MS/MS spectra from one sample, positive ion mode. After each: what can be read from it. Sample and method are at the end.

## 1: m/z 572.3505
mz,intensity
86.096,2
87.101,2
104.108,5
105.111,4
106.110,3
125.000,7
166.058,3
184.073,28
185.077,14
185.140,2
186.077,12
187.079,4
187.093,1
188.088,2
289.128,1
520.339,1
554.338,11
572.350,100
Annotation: By mass alone: 104.108 C5H14NO+, 86.096 C5H12N+. Often a marker: 104.108 (choline); isomers are possible. Formula: undetermined. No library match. RT = 7.6 min

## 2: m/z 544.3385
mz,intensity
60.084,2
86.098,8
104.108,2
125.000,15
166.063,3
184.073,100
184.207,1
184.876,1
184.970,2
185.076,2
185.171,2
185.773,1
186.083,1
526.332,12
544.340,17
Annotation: Losses from the precursor: H2O to 526.332. A weak lead: LPC 20:4, C28H50NO7P, [M+H]+. (p = 0.52). RT = 7.6 min

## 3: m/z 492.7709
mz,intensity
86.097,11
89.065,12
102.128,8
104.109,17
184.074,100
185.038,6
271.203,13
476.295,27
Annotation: By mass alone: 104.109 C5H14NO+, 102.128 C6H16N+, 86.097 C5H12N+. Often a marker: 104.109 (choline); isomers are possible. Formula: undetermined. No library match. RT = 7.6 min

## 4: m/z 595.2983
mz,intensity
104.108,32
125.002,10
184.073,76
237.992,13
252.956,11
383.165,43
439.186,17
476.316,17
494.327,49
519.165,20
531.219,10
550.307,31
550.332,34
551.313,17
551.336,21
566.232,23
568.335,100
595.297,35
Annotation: Losses from the precursor: CO2 to 551.313. By mass alone: 104.108 C5H14NO+. Often a marker: 104.108 (choline); isomers are possible. Formula: undetermined. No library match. RT = 7.6 min

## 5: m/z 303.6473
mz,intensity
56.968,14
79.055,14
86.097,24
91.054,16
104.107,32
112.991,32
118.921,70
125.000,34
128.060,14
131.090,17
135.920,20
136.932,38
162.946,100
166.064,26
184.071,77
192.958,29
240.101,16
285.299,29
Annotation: By mass alone: 91.054 C7H7+, 86.097 C5H12N+, 79.055 C6H7+. Often a marker: 91.054 (benzyl or tropylium); isomers are possible. Formula: undetermined. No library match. RT = 7.6 min

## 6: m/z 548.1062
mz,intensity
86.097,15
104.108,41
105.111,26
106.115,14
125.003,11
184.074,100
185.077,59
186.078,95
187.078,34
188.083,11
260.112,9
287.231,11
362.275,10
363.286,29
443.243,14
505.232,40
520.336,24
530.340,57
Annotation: By mass alone: 104.108 C5H14NO+, 86.097 C5H12N+. Often a marker: 104.108 (choline); isomers are possible. Formula: undetermined. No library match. RT = 7.7 min

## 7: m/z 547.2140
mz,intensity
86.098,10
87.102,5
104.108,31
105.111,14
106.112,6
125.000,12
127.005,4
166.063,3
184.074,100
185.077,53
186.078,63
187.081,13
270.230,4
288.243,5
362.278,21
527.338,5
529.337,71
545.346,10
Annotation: By mass alone: 104.108 C5H14NO+, 86.098 C5H12N+. Often a marker: 104.108 (choline); isomers are possible. Formula: undetermined. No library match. RT = 7.7 min

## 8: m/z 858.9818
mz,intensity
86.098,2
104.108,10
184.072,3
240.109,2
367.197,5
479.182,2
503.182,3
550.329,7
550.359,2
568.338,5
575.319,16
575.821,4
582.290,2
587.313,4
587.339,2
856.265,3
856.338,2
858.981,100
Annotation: By mass alone: 104.108 C5H14NO+, 86.098 C5H12N+. Often a marker: 104.108 (choline); isomers are possible. Formula: undetermined. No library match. RT = 7.6 min

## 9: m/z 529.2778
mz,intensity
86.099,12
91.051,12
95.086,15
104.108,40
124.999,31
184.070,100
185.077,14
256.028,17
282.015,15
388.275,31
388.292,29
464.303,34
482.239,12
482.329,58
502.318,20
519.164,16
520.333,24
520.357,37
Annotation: By mass alone: 104.108 C5H14NO+, 95.086 C7H11+. Often a marker: 104.108 (choline); isomers are possible. Formula: undetermined. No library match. RT = 7.8 min

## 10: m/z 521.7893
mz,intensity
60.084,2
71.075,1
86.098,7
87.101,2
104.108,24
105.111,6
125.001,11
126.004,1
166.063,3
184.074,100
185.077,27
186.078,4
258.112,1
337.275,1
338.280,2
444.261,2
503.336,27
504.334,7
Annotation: By mass alone: 104.108 C5H14NO+, 86.098 C5H12N+. Often a marker: 104.108 (choline); isomers are possible. Formula: undetermined. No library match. RT = 7.8 min

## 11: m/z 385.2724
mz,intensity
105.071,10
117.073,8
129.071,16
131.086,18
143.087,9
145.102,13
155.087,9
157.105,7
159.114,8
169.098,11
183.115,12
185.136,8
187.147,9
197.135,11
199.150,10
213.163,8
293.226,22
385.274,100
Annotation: Tentative composition C25H37O3+. RT = 7.9 min

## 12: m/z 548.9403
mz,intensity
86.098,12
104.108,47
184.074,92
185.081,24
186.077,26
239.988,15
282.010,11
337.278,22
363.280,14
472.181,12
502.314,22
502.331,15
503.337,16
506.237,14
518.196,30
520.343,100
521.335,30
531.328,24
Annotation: By mass alone: 104.108 C5H14NO+, 86.098 C5H12N+. Often a marker: 104.108 (choline); isomers are possible. Formula: undetermined. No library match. RT = 7.8 min

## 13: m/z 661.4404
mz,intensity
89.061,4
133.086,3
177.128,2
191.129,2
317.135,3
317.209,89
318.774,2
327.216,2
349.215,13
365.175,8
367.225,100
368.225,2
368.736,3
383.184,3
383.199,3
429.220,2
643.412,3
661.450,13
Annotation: Formula candidates: C37H61N2O8+ (score 0.09, explains 86%). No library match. RT = 7.4 min

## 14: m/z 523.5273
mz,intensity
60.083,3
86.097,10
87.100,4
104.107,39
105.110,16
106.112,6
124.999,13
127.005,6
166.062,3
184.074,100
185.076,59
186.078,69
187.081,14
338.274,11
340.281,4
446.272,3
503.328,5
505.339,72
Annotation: By mass alone: 104.107 C5H14NO+, 86.097 C5H12N+. Often a marker: 104.107 (choline); isomers are possible. Formula: undetermined. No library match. RT = 7.8 min

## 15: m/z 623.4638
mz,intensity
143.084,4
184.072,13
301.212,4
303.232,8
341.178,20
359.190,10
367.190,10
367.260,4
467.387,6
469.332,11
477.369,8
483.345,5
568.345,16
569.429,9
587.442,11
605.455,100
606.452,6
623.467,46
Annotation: Losses from the precursor: H2O to 605.455. Formula candidates: C35H63N2O7+ (score 0.74, explains 79%); C38H64NaO5+ (score 0.23, explains 79%). If right, neutral C35H62N2O7, [M+H]+. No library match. RT = 7.5 min

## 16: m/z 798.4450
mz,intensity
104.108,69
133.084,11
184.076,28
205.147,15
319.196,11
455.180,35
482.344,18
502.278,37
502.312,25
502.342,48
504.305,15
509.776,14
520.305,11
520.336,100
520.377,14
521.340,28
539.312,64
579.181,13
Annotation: By mass alone: 104.108 C5H14NO+. Often a marker: 104.108 (choline); isomers are possible. Formula: undetermined. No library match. RT = 7.8 min

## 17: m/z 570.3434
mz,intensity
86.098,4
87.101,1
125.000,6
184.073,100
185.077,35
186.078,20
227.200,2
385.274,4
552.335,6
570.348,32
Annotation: A weak lead: LPC 22:6, C30H50NO7P, [M+H]+. The selected precursor is its M+2 isotope peak. (p = 0.64). RT = 7.5 min

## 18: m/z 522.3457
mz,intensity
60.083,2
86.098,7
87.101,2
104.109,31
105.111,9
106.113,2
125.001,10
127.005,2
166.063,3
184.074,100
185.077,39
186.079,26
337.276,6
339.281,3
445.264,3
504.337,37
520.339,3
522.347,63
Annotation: Losses from the precursor: H2O to 504.337. Likely the lipid LPC 18:2 (C26H50NO7P, [M+H]+). The selected precursor is its M+2 isotope peak. (p = 0.79). RT = 7.8 min

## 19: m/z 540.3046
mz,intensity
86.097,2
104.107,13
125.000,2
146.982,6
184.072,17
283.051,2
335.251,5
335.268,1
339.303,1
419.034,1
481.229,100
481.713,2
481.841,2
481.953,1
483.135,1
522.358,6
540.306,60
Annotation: Tentative composition C26H48NNaO7P+. This scan alone may not settle the call. RT = 7.4 min

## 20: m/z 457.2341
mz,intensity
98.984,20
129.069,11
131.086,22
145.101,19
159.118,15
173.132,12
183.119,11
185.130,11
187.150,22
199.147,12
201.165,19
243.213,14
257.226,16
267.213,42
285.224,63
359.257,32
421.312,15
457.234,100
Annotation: Losses from the precursor: H3PO4 to 359.257. Tentative composition C23H38O7P+. (p = 0.51). RT = 7.5 min

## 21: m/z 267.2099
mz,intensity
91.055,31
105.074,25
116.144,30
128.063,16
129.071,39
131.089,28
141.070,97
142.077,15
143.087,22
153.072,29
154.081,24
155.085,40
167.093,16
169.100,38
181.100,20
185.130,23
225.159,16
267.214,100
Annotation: Ion formula C20H27+; adduct and structure open. RT = 7.3 min

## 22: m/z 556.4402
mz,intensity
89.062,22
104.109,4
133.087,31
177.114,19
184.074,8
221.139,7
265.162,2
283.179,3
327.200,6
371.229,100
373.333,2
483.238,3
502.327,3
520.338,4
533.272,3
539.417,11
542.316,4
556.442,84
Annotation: Losses from the precursor: NH3 to 539.417. [M+NH4]+ of C28H58O9; a weak lead is Octaethylene glycol monododecyl ether, CCCCCCCCCCCCOCCOCCOCCOCCOCCOCCOCCOCCO or something close to it. (p = 0.70). RT = 7.8 min.
Chance of each structure for C28H58O9 [M+NH4]+: Octaethylene glycol monododecyl ether, CCCCCCCCCCCCOCCOCCOCCOCCOCCOCCOCCOCCO, p=0.70; none of these, p=0.30

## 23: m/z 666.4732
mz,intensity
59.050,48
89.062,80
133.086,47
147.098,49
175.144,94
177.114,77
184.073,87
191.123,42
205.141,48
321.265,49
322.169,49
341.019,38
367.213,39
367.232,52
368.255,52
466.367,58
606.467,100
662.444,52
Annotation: By mass alone: 59.050 C3H7O+. Formula: undetermined. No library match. RT = 7.4 min

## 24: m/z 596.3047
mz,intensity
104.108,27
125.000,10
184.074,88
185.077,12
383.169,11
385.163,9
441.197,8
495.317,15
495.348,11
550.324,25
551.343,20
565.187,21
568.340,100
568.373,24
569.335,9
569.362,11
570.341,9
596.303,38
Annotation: By mass alone: 104.108 C5H14NO+. Often a marker: 104.108 (choline); isomers are possible. Formula: undetermined. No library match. RT = 7.6 min

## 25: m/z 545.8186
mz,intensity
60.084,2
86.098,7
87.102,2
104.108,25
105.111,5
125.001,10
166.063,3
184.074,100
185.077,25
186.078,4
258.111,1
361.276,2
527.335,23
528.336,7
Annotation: By mass alone: 104.108 C5H14NO+, 86.098 C5H12N+. Often a marker: 104.108 (choline); isomers are possible. Formula: undetermined. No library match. RT = 7.7 min

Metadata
Organism: Homo sapiens
Instrument: Q-Tof Premier
Study design: Serum metabolomics of human samples analysed by LC-MS on a Q-Tof Premier.
Material: serum
Method: Q-Tof Premier
Study: serum metabolomics
Accession: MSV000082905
